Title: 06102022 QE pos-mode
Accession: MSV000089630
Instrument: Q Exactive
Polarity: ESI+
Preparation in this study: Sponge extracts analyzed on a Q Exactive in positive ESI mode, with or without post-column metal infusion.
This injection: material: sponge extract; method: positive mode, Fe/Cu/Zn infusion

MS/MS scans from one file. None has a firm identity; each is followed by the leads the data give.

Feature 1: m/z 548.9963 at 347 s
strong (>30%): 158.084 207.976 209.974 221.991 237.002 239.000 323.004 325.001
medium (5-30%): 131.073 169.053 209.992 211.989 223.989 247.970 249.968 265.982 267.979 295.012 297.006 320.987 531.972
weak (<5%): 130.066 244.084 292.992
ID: Tentative formulas, best first: C14H17N2O17S2+ (100% of fragment height). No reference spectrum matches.

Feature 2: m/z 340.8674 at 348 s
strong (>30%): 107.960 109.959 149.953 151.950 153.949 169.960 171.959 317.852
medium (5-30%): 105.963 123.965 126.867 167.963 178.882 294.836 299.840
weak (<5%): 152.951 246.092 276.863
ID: Likely inorganic or metal-containing ion.

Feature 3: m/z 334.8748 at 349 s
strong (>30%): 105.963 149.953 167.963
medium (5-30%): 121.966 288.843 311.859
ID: Likely inorganic or metal-containing ion.

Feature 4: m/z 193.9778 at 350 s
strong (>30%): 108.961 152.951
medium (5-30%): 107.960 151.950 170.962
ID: Likely inorganic or metal-containing ion.

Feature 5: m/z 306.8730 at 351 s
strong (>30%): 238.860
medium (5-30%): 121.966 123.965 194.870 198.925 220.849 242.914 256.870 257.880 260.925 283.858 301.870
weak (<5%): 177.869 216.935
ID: Likely inorganic or metal-containing ion.

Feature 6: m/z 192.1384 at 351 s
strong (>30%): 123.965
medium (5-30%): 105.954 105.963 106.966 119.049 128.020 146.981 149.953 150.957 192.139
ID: Ion formula C12H18NO+; adduct and structure open. A better scan would help confirm this. Much of the strong signal is not assigned to this ion.

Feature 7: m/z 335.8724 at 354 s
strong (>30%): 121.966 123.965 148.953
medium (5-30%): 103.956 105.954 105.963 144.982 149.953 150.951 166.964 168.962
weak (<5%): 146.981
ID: Likely inorganic or metal-containing ion.

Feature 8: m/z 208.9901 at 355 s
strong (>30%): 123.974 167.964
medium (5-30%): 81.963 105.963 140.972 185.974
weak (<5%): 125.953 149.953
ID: Likely inorganic or metal-containing ion.
